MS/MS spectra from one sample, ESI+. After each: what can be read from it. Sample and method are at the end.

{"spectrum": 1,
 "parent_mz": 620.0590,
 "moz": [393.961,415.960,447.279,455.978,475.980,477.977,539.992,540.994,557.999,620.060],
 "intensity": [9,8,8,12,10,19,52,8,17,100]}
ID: Reads as inorganic or metal-containing ion. This scan alone may not settle the call. RT 551 s.

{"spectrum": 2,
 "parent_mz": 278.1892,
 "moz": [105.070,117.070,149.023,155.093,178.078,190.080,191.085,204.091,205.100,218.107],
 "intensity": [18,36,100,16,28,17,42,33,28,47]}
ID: Tentative composition C20H24N+. Some main peaks are unassigned, so the spectrum may be mixed. RT 470 s.

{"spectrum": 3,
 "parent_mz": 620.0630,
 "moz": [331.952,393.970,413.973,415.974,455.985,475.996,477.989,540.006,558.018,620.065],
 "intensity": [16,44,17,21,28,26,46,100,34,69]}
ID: Reads as inorganic or metal-containing ion. RT 532 s.

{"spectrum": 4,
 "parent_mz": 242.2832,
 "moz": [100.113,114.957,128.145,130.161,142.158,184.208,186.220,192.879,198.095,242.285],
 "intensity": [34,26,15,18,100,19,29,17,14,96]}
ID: Ion formula C16H36N+; adduct and structure open. RT 829 s.

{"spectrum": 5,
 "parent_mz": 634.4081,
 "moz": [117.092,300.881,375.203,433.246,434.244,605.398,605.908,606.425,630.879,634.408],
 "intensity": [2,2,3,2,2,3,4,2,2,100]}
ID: Fragments with one fitting formula: 117.092 C6H13O2+. RT 477 s.

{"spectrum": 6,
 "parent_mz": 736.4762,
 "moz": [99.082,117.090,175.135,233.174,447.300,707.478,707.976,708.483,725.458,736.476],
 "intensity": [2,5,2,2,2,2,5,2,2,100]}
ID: Neutral losses: CO to 708.483. RT 496 s.

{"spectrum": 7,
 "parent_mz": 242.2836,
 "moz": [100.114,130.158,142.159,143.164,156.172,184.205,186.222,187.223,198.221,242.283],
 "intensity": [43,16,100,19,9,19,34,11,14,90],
 "label": ["","","C9H20N+","","","C12H26N+ (C4H10 lost)","C12H28N+ (C4H8 lost)","","C13H28N+ (C3H8 lost)","C16H36N+ (precursor)"]}
ID: Ion formula C16H36N+; adduct and structure open. Likely class: Organonitrogen compounds. This scan alone may not settle the call. RT 839 s.

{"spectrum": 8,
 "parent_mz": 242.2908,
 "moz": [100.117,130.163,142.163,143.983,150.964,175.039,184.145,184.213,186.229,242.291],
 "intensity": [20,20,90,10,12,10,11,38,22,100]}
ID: Neutral losses: C4H8 to 186.229. RT 706 s.

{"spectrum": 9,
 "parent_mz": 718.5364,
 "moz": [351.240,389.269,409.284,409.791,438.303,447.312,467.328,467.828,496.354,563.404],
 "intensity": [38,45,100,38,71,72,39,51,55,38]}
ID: Tentative composition C39H77NO8P+. This scan alone may not settle the call. RT 689 s.

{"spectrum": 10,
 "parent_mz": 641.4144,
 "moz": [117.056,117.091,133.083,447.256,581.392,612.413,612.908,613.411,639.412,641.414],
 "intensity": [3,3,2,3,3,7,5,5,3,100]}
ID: Neutral losses: C2H4O2 to 581.392. RT 493 s.

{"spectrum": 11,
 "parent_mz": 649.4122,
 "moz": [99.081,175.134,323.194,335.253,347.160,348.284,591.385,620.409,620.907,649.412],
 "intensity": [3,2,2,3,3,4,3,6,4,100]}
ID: Not annotated. RT 460 s.

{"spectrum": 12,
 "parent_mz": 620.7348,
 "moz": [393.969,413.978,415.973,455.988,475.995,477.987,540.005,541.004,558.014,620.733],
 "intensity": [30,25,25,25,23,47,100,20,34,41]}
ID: Reads as inorganic or metal-containing ion. RT 513 s.

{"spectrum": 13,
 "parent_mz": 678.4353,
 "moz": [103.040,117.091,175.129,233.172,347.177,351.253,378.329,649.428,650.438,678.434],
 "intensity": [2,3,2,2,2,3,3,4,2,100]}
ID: Neutral losses: CO to 650.438. RT 473 s.

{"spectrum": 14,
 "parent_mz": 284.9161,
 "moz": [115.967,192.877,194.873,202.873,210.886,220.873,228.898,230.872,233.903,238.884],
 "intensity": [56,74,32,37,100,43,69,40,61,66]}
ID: Reads as inorganic or metal-containing ion. This scan alone may not settle the call. RT 823 s.

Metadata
Organism: Mus musculus
Instrument: maXis
Study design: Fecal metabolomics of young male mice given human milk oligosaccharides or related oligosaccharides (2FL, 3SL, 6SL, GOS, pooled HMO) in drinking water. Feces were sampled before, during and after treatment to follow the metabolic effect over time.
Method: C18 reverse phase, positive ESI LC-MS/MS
Treatment stage: Pre-treatment
Treatment: 6SL in drinking water
Time: d1 before treatment
Material: feces
